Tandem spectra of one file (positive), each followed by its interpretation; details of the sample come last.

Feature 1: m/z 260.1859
95.0855  223 C7H11+ | 97.0649  102 C6H9O+ | 101.0598  147 C5H9O2+ | 109.1014  151 C8H13+ | 111.0442  143 C6H7O2+ | 111.0807  221 C7H11O+ | 143.1070  101 C8H15O2+ | 156.1102  119
163.1122  114 C11H15O+ | 181.1225  265 C11H17O2+ | 191.1069  332 | 207.1383  357 C13H19O2+ | 209.1176  216 | 216.1021  1000 | 225.1488  551 C13H21O3+ | 227.1280  518
243.1594  163 C13H23O4+ | 244.1542  98 C12H22NO4+
Likely formula C13H22O4 ([M+NH4]+, ion C13H26NO4+). Elutes at 199 s.

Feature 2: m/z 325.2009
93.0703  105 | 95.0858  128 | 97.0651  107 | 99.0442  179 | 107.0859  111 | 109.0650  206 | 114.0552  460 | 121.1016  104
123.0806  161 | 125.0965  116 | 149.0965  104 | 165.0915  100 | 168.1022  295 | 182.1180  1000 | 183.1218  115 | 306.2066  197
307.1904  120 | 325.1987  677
Losses from the precursor: H2O to 307.1904. By mass alone: 149.0965 C10H13O+, 125.0965 C8H13O+, 123.0806 C8H11O+, 121.1016 C9H13+, 114.0552 C5H8NO2+, 109.0650 C7H9O+, 107.0859 C8H11+, 99.0442 C5H7O2+, 97.0651 C6H9O+, 95.0858 C7H11+, 93.0703 C7H9+. Formula: undetermined. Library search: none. Elutes at 199 s.

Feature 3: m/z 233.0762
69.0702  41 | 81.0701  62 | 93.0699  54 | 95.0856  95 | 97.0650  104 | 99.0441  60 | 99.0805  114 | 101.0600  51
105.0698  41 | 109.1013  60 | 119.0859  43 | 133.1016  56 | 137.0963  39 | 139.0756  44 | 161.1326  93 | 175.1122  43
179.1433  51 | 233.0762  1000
By mass alone: 133.1016 C10H13+, 119.0859 C9H11+, 105.0698 C8H9+, 101.0600 C5H9O2+, 99.0441 C5H7O2+, 93.0699 C7H9+, 81.0701 C6H9+. Formula candidates: C8H13N2O6+ 0.19; C10H18O2PS+ 0.13. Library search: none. Elutes at 184 s.

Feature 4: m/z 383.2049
81.0702  126 C6H9+ | 86.0967  77 C5H12N+ | 95.0494  84 C6H7O+ | 99.0443  144 C5H7O2+ | 105.0701  233 C8H9+ | 107.0857  150 C8H11+ | 119.0861  141 C9H11+ | 121.1014  207 C9H13+
123.0422  108 | 147.1171  1000 C11H15+ | 148.1204  197 | 165.1276  359 C11H17O+ | 166.1312  80 | 193.1229  563 C12H17O2+ | 194.1265  108 | 267.1215  122
322.2027  89 | 383.2048  627 C16H27N6O5+ precursor
Best ion formula, uncertain: C16H27N6O5+. The call may need more than this one scan. Elutes at 198 s.

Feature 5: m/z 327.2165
59.0496  1000 C3H7O+ | 71.0495  224 C4H7O+ | 81.0701  218 C6H9+ | 85.0648  213 C5H9O+ | 93.0699  241 C7H9+ | 95.0492  240 C6H7O+ | 99.0441  384 C5H7O2+ | 105.0700  216 C8H9+
107.0857  323 C8H11+ | 109.0650  285 C7H9O+ | 117.0912  240 C6H13O2+ | 123.0806  363 C8H11O+ | 125.0965  423 C8H13O+ | 137.0602  365 C8H9O2+ | 163.0756  219 C10H11O2+ | 163.1120  216 C11H15O+
167.1068  316 C10H15O2+ | 291.1952  251 C18H27O3+
Likely formula C18H30O5 ([M+H]+, ion C18H31O5+). Elutes at 189 s.

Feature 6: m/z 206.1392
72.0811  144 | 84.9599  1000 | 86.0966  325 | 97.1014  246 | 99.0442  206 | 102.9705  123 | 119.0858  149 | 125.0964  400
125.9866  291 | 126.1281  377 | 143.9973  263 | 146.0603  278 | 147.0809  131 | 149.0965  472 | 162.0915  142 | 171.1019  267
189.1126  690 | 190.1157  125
Ion formula C9H20NO4+; adduct and structure open. Elutes at 185 s.

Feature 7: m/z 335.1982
101.1075  88 C5H13N2+ | 130.0654  176 C9H8N+ | 146.0968  26 | 176.0709  458 | 177.0743  24 | 206.0843  25 | 207.0920  1000 C14H11N2+ | 208.0955  160
210.1128  99 | 222.0763  118 | 235.0980  24 | 290.1753  43 | 292.1808  31 | 307.1923  34 | 335.1990  122 C19H23N6+ precursor
Best ion formula, uncertain: C19H23N6+. Elutes at 188 s.

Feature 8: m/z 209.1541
71.0495  53 C4H7O+ | 83.0493  52 C5H7O+ | 93.0700  100 C7H9+ | 99.0442  201 C5H7O2+ | 99.0806  162 C6H11O+ | 105.0337  544 C7H5O+ | 107.0857  50 C8H11+ | 109.0650  65 C7H9O+
109.1014  176 C8H13+ | 111.0806  45 C7H11O+ | 127.0756  61 C7H11O2+ | 133.1015  98 C10H13+ | 145.1015  41 C11H13+ | 149.0600  1000 | 151.1119  42 C10H15O+ | 153.0912  156 C9H13O2+
165.1276  40 C11H17O+ | 191.1070  54
Likely formula C13H20O2 ([M+H]+, ion C13H21O2+). Elutes at 201 s.

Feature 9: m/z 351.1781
81.0700  49 C6H9+ | 85.0649  37 | 86.0965  44 | 93.0699  47 C7H9+ | 95.0856  44 C7H11+ | 97.0648  33 | 99.0441  68 C5H7O2+ | 109.0649  101 C7H9O+
125.0963  49 C8H13O+ | 166.0864  53 | 235.0943  1000 C11H16NaO4+ | 236.0975  82 | 277.1044  104 C13H18NaO5+ | 293.1362  221 C14H22NaO5+ | 294.1396  34 | 332.2221  45
333.2043  35 | 351.1793  510 C17H28NaO6+ precursor
Likely formula C17H28O6 ([M+Na]+, ion C17H28NaO6+). Elutes at 197 s.

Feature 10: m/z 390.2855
57.0704  104 C4H9+ | 59.0496  35 | 71.0859  124 C5H11+ | 86.0965  29 | 99.0441  50 C5H7O2+ | 107.0856  28 | 109.0651  33 | 123.0807  35
125.0964  44 C8H13O+ | 137.0601  39 | 149.0236  1000 C8H5O3+ | 149.0599  25 | 150.0270  38 | 151.0392  39 | 167.0341  96 C8H7O4+ | 180.1024  33
291.1957  32 | 309.2058  48 C18H29O4+
Ion formula C20H40NO6+; adduct and structure open. A better scan would help confirm this. Elutes at 192 s.

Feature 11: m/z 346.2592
93.0701  277 C7H9+ | 95.0856  331 C7H11+ | 99.0442  645 C5H7O2+ | 107.0856  333 C8H11+ | 125.0963  402 C8H13O+ | 127.0756  767 C7H11O2+ | 143.1069  550 C8H15O2+ | 153.0912  393 C9H13O2+
167.1068  338 C10H15O2+ | 175.1483  300 C13H19+ | 193.1589  299 | 267.1015  288 | 275.2009  491 C18H27O2+ | 293.1751  397 | 293.2118  276 C18H29O3+ | 295.0967  1000
311.1855  347 | 311.2220  300 C18H31O4+
Likely formula C18H32O5 ([M+NH4]+, ion C18H36NO5+). Elutes at 191 s.

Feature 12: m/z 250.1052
93.0700  42 C7H9+ | 95.0857  33 C7H11+ | 99.0441  31 C5H7O2+ | 105.0700  36 C8H9+ | 107.0858  37 C8H11+ | 109.0649  32 C7H9O+ | 109.1015  32 C8H13+ | 123.0807  46 C8H11O+
133.1015  41 C10H13+ | 135.0807  30 C9H11O+ | 136.0373  255 C5H7NNaO2+ | 151.1123  31 C10H15O+ | 163.1115  30 C11H15O+ | 169.1223  30 C10H17O2+ | 175.1120  42 | 205.1338  42
229.0923  45 | 250.1053  1000 C11H17NNaO4+ precursor
Likely formula C11H17NO4 ([M+Na]+, ion C11H17NNaO4+). Elutes at 185 s.

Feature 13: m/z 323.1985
59.0496  69 C3H7O+ | 95.0856  52 C7H11+ | 108.0809  632 C7H10N+ | 115.0756  62 C6H11O2+ | 120.0810  67 C8H10N+ | 124.0759  44 C7H10NO+ | 138.0916  106 C8H12NO+ | 150.0915  58 C9H12NO+
156.1020  93 C8H14NO2+ | 166.0865  231 C9H12NO2+ | 168.1021  1000 C9H14NO2+ | 169.1055  115 | 180.1022  555 C10H14NO2+ | 181.1058  48 | 207.0920  127 C14H11N2+ | 235.0979  69 C13H15O4+
245.1650  82 C15H21N2O+ | 305.1864  139 C17H25N2O3+
Best ion formula, uncertain: C17H27N2O4+. Elutes at 187 s.

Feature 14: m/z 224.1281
58.0657  151 C3H8N+ | 60.0813  84 C3H10N+ | 79.0545  104 C6H7+ | 91.0543  83 C7H7+ | 93.0700  351 C7H9+ | 105.0337  367 C7H5O+ | 113.9639  79 | 119.0494  55 C8H7O+
121.0650  203 C8H9O+ | 123.0442  53 C7H7O2+ | 141.9590  86 | 149.0599  130 C9H9O2+ | 163.1120  54 C11H15O+ | 165.0549  371 C9H9O3+ | 166.0581  54 | 191.1069  192
207.1385  54 | 224.1283  1000 C12H18NO3+ precursor
Ion formula C12H18NO3+; adduct and structure open. A better scan would help confirm this. Elutes at 200 s.

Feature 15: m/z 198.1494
55.0548  189 C4H7+ | 74.0967  45 C4H12N+ | 81.0701  46 C6H9+ | 83.0857  367 C6H11+ | 84.0891  28 | 93.0699  34 | 95.0857  42 C7H11+ | 97.0649  50 C6H9O+
99.0442  27 | 107.0858  28 | 109.1015  37 | 121.1014  45 C9H13+ | 123.0807  39 | 126.0916  1000 C7H12NO+ | 127.0949  72 | 135.1174  47 C10H15+
158.0029  27 | 198.1493  112 C11H20NO2+ precursor
Best ion formula, uncertain: C11H20NO2+. Elutes at 197 s.

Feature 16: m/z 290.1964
81.0701  134 C6H9+ | 93.0700  95 C7H9+ | 95.0855  121 C7H11+ | 97.0649  94 C6H9O+ | 99.0441  143 C5H7O2+ | 107.0856  153 C8H11+ | 109.1013  103 C8H13+ | 121.1013  122 C9H13+
123.0805  214 C8H11O+ | 125.0601  90 C7H9O2+ | 133.1013  93 C10H13+ | 141.0914  135 C8H13O2+ | 169.0862  1000 | 170.0899  120 | 209.1540  278 C13H21O2+ | 237.1487  121 C14H21O3+
255.1594  574 C14H23O4+ | 256.1625  126
Likely formula C14H24O5 ([M+NH4]+, ion C14H28NO5+). Elutes at 199 s.

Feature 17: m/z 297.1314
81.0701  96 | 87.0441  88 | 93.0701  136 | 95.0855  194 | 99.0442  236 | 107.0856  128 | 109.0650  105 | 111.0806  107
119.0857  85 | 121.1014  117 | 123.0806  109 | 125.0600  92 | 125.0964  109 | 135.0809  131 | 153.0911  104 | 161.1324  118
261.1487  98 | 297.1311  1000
By mass alone: 161.1324 C12H17+, 135.0809 C9H11O+, 125.0964 C8H13O+, 125.0600 C7H9O2+, 123.0806 C8H11O+, 121.1014 C9H13+, 119.0857 C9H11+, 111.0806 C7H11O+, 109.0650 C7H9O+, 107.0856 C8H11+, 99.0442 C5H7O2+, 95.0855 C7H11+, 93.0701 C7H9+, 87.0441 C4H7O2+, 81.0701 C6H9+. Formula: undetermined. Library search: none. Elutes at 184 s.

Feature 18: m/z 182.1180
69.0702  272 C5H9+ | 72.9374  95 | 84.0445  103 C4H6NO+ | 98.0602  85 C5H8NO+ | 98.9842  227 | 113.9639  976 | 114.0552  1000 C5H8NO2+ | 123.0442  98 C7H7O2+
123.0806  201 C8H11O+ | 126.0552  523 C6H8NO2+ | 127.0157  116 | 131.9745  198 | 136.0760  240 C8H10NO+ | 140.0709  155 C7H10NO2+ | 141.9589  220 | 159.9693  152
164.0707  299 | 182.1179  568 C10H16NO2+ precursor
Likely formula C10H15NO2 ([M+H]+, ion C10H16NO2+). A better scan would help confirm this. Elutes at 184 s.

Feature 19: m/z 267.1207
69.0339  115 C4H5O+ | 99.0442  281 C5H7O2+ | 107.0857  54 C8H11+ | 109.0650  63 C7H9O+ | 123.0806  81 C8H11O+ | 127.0757  61 C7H11O2+ | 149.0963  79 C10H13O+ | 167.1070  65 C10H15O2+
173.0962  62 C12H13O+ | 189.1277  86 | 191.1071  89 C12H15O2+ | 193.1339  61 | 207.1383  62 | 209.1176  276 C12H17O3+ | 231.1381  102 | 245.0700  81
249.1488  146 | 267.1205  1000 C12H20NaO5+ precursor
Likely formula C12H20O5 ([M+Na]+, ion C12H20NaO5+). Elutes at 187 s.

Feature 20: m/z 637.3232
61.0577  33 | 89.0598  33 | 91.8921  42 | 146.8595  36 | 180.1021  76 C10H14NO2+ | 193.8859  37 | 202.9157  34 | 234.9806  37
271.1443  67 C16H19N2O2+ | 284.1530  40 | 329.1501  40 C18H21N2O4+ | 343.1656  374 C19H23N2O4+ | 344.1728  1000 C19H24N2O4+• | 345.1769  191 | 351.7782  36 | 370.1544  33
460.2166  36 | 531.4118  36
Best ion formula, uncertain: C34H45N4O8+. Another ion of the same compound would help confirm this. Elutes at 193 s.

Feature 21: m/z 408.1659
55.0547  54 C4H7+ | 81.0701  53 C6H9+ | 107.0857  49 C8H11+ | 109.0649  46 C7H9O+ | 126.0915  45 | 137.0601  83 C8H9O2+ | 162.0917  83 C10H12NO+ | 167.0705  142 C9H11O3+
206.0815  122 C11H12NO3+ | 266.1021  122 C13H16NO5+ | 271.0963  65 C16H15O4+ | 281.0808  82 C17H13O4+ | 286.0266  113 | 313.1072  509 C18H17O5+ | 314.1109  90 | 355.1178  1000 C20H19O6+
356.1212  226 | 373.1278  186 C20H21O7+
Tentatively COc1cc(CCC(=O)O)cc(-c2cc(CCC(=O)O)cc(OC)c2O)c1O (C20H22O8, [M+NH4]+). Elutes at 199 s.
Structure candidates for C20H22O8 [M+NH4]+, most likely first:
COc1cc(CCC(=O)O)cc(-c2cc(CCC(=O)O)cc(OC)c2O)c1O: 0.58
something else: 0.42

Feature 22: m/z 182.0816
72.9374  104 | 90.9478  55 | 95.0856  40 C7H11+ | 113.9639  862 | 114.0552  126 C5H8NO2+ | 121.1014  39 | 123.0441  36 | 123.0807  170 C8H11O+
125.0601  38 | 126.0552  38 | 131.9745  200 | 136.0761  775 C8H10NO+ | 137.0795  69 | 137.0965  39 | 141.9589  218 | 159.9693  129
164.0707  1000 C9H10NO2+ | 165.0741  114
Likely formula C9H11NO3 ([M+H]+, ion C9H12NO3+). Elutes at 188 s.

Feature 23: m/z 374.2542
93.0700  238 C7H9+ | 95.0856  191 C7H11+ | 99.0442  573 C5H7O2+ | 107.0857  316 C8H11+ | 123.0808  269 C8H11O+ | 125.0965  305 C8H13O+ | 143.1072  269 C8H15O2+ | 145.0763  625
146.0604  357 C9H8NO+ | 153.0914  301 C9H13O2+ | 155.1068  192 C9H15O2+ | 188.0709  1000 C11H10NO2+ | 193.1592  187 C13H21O+ | 211.1330  425 C12H19O3+ | 217.0974  160 | 293.1756  166 C17H25O4+
293.2113  226 C18H29O3+ | 356.1209  162
Best ion formula, uncertain: C19H36NO6+. A better scan would help confirm this. Elutes at 197 s.

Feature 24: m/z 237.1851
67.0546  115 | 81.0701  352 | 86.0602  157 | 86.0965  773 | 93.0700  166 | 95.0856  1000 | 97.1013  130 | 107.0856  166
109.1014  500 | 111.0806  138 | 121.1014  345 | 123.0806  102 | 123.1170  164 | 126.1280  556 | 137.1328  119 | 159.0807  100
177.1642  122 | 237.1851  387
Losses from the precursor: C2H4O2 to 177.1642. By mass alone: 137.1328 C10H17+, 123.1170 C9H15+, 123.0806 C8H11O+, 121.1014 C9H13+, 111.0806 C7H11O+, 109.1014 C8H13+, 107.0856 C8H11+, 97.1013 C7H13+, 95.0856 C7H11+, 93.0700 C7H9+, 86.0965 C5H12N+, 81.0701 C6H9+, 67.0546 C5H7+. Formula: undetermined. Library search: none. Elutes at 190 s.

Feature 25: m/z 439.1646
124.0760  31 | 151.0868  32 | 169.0529  31 | 180.0811  53 C13H10N+ | 190.0653  29 | 192.0811  116 C14H10N+ | 206.0842  40 | 207.0920  1000 C14H11N2+
208.0955  131 | 235.0979  156 C14H11N4+ | 375.1371  33 | 377.1280  33 | 385.1775  62 C22H21N6O+
Tentatively CC(O)CCc1nc(Cl)c(CO)n1Cc1ccc(-c2ccccc2-c2nn[nH]n2)cc1 or a related isomer (C22H23ClN6O2, [M+H]+). Elutes at 199 s.
Structure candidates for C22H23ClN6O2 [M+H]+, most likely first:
CC(O)CCc1nc(Cl)c(CO)n1Cc1ccc(-c2ccccc2-c2nn[nH]n2)cc1: 0.41
CCCC(O)c1nc(Cl)c(CO)n1Cc1ccc(-c2ccccc2-c2nn[nH]n2)cc1: 0.06
something else: 0.53

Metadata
Organism: Homo sapiens
Acquired on: Q Exactive
Study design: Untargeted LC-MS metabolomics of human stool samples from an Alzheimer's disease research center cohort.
This injection: material: stool
Title: U19 Stanford ADRC Samples
Keywords: metabolomics, stool samples
